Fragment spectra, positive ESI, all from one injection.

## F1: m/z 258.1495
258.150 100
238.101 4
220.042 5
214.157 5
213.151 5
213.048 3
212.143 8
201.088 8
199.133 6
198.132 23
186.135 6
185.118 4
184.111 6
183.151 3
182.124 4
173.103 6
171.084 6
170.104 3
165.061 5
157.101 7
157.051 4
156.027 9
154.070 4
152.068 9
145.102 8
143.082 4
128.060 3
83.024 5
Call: Tentative composition C16H20NO2+. Retention time: 3.9 min.

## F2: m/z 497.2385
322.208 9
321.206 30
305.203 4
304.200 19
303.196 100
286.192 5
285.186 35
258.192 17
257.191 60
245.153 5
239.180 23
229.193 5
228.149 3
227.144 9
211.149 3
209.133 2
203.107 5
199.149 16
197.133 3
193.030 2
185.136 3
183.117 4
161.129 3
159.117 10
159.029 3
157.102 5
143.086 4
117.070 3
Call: Ion C25H37O10+, likely [M+H]+ of C25H36O10; structure open. (p = 0.88). Retention time: 4.1 min.
Peaks:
- 143.086 C11H11+
- 157.102 C12H13+
- 159.117 C12H15+
- 183.117 C14H15+
- 199.149 C15H19+
- 203.107 C13H15O2+
- 239.180 C18H23+
- 245.153 C16H21O2+
- 257.191 C18H25O+
- 285.186 C19H25O2+
- 303.196 C19H27O3+
- 321.206 C19H29O4+

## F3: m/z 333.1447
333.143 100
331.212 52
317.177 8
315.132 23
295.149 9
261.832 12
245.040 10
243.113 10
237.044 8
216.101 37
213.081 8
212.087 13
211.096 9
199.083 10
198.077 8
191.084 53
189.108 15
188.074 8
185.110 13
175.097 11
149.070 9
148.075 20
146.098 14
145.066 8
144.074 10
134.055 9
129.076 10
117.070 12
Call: The ion is C17H21N2O5+. A better scan would help confirm this. Retention time: 4.0 min.

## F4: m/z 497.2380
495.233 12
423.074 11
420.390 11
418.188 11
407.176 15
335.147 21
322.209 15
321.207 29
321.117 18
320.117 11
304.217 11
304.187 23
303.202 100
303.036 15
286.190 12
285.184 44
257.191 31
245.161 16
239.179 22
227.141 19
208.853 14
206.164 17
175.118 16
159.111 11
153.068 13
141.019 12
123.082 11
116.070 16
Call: Tentative composition C25H37O10+. Retention time: 4.0 min.

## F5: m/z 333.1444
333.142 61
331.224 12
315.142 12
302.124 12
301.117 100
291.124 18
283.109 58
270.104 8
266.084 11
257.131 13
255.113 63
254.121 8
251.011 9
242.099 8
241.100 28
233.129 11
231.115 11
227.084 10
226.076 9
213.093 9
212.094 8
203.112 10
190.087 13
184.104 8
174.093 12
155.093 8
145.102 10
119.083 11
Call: Losses from the precursor: CH4O to 301.117. Low-mass fragments fit 155.093 C6H11N4O+, 145.102 C11H13+. Ranked ion formulas (unconfirmed): C17H21N2O5+ (score 0.33, explains 47%). Retention time: 4.2 min.

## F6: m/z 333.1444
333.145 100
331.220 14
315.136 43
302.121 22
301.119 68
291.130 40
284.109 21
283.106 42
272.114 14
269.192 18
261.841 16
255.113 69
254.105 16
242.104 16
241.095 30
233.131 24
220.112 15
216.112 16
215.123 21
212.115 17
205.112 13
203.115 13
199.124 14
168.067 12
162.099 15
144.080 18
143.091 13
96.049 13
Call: Tentative composition C17H21N2O5+. Retention time: 4.1 min.

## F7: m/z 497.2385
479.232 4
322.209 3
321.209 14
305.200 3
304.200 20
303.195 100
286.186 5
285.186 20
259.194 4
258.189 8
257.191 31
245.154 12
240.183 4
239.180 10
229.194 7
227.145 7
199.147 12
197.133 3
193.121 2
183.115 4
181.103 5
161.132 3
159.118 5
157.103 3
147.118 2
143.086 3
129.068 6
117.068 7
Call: The ion is C25H37O10+. A better scan would help confirm this. (p = 0.93). Retention time: 4.1 min.
Peaks:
- 159.118 C12H15+
- 239.180 C18H23+
- 245.154 C16H21O2+
- 285.186 C19H25O2+
- 303.195 C19H27O3+

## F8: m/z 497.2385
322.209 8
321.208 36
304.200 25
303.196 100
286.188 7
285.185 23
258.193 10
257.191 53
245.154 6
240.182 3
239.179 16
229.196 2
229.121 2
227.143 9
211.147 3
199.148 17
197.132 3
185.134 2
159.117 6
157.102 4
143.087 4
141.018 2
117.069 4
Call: Ion C25H37O10+, likely [M+H]+ of C25H36O10; structure open. (p = 0.88). Retention time: 4.1 min.
Peaks:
- 159.117 C12H15+
- 199.148 C15H19+
- 227.143 C16H19O+
- 239.179 C18H23+
- 245.154 C16H21O2+
- 257.191 C18H25O+
- 285.185 C19H25O2+
- 303.196 C19H27O3+

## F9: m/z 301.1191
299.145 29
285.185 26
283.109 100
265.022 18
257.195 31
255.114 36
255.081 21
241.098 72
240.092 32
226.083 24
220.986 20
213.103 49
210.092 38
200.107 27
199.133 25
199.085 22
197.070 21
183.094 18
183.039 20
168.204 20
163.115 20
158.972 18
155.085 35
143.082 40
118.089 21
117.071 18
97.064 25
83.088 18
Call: The ion is C16H17N2O4+. A better scan would help confirm this. Retention time: 4.1 min.

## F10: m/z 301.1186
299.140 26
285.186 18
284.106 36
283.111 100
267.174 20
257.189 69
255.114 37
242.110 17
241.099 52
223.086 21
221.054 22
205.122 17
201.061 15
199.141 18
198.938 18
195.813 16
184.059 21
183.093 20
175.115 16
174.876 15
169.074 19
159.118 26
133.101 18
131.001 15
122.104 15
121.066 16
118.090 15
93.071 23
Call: Ion C16H17N2O4+, likely [M+H]+ of C16H16N2O4; structure open. Retention time: 4.1 min.

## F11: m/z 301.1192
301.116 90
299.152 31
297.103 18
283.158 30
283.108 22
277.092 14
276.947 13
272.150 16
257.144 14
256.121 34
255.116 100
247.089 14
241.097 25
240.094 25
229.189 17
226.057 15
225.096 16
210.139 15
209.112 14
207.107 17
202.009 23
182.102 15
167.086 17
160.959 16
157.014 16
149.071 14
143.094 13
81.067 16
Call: Losses from the precursor: H2O to 283.108, C2H4O2 to 241.097. Retention time: 4.0 min.

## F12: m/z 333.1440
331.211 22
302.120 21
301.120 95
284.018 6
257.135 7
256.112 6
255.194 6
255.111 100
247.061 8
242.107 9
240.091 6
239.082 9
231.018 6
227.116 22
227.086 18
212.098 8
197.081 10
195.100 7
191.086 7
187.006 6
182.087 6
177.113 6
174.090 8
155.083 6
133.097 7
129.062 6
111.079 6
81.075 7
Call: Tentative composition C17H21N2O5+. A better scan would help confirm this. Retention time: 4.0 min.

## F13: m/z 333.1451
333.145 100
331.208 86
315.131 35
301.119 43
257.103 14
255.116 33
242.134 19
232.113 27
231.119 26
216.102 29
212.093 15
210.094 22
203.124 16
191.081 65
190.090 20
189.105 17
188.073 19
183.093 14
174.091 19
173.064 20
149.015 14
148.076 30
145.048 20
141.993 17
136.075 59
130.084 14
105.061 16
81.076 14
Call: Tentative composition C17H21N2O5+. A better scan would help confirm this. Retention time: 4.0 min.

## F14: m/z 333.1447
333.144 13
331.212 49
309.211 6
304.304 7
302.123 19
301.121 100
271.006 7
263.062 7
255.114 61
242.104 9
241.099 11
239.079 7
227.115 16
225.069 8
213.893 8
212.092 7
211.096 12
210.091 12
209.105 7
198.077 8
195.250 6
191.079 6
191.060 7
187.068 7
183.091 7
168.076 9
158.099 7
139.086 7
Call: Ion C17H21N2O5+, likely [M+H]+ of C17H20N2O5; structure open. Retention time: 4.0 min.

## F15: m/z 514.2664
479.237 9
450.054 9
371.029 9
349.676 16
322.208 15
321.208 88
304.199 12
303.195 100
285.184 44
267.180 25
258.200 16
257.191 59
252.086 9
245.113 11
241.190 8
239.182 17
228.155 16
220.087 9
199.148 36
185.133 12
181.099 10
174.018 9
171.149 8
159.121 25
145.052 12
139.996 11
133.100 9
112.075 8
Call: Tentative composition C25H40NO10+. A better scan would help confirm this. (p = 0.80). Retention time: 4.1 min.
Peaks:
- 185.133 C14H17+
- 199.148 C15H19+
- 252.086 C12H14NO5+
- 257.191 C18H25O+
- 267.180 C12H27O6+
- 285.184 C19H25O2+
- 303.195 C19H27O3+
- 321.208 C22H27NO+•

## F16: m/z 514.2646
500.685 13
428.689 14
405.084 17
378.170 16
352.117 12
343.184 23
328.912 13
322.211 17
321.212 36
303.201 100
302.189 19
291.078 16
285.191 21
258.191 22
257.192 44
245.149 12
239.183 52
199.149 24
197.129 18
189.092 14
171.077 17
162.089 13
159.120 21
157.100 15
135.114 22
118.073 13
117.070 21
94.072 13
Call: Tentative composition C25H40NO10+. A better scan would help confirm this. Retention time: 4.1 min.

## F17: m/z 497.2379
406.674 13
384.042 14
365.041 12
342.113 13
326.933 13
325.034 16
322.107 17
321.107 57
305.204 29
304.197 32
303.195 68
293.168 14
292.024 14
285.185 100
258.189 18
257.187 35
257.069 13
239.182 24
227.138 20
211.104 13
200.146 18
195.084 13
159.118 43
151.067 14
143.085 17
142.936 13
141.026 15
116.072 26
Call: No annotation. Retention time: 4.0 min.

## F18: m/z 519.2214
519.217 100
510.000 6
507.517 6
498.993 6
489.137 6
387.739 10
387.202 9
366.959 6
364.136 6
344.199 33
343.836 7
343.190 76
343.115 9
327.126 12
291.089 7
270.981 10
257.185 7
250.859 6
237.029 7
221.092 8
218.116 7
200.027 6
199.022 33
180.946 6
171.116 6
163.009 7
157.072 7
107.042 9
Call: Tentative composition C25H36NaO10+. A better scan would help confirm this. (p = 0.88). Retention time: 4.1 min.
Peaks:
- 199.022 C6H8NaO6+
- 343.115 C17H20NaO6+
- 343.190 C21H27O4+
- 344.199 C21H28O4+•
- 387.202 C19H31O8+
- 519.217 C25H36NaO10+ precursor

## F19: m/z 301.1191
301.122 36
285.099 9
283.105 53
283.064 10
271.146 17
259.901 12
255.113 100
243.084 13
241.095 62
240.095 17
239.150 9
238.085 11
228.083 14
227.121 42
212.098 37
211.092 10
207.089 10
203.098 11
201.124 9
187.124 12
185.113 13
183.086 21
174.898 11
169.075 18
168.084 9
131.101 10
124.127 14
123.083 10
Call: The ion is C16H17N2O4+. A better scan would help confirm this. Retention time: 4.2 min.

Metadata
Organism: Homo sapiens
MS platform: maXis 4G
Preparation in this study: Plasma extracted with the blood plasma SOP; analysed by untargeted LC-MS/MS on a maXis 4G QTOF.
Material: blood plasma
Clinical group: healthy
Study: Nobel twin study blood plasma
Keywords: blood, serum, twins, NAFLD, Cirrhosis
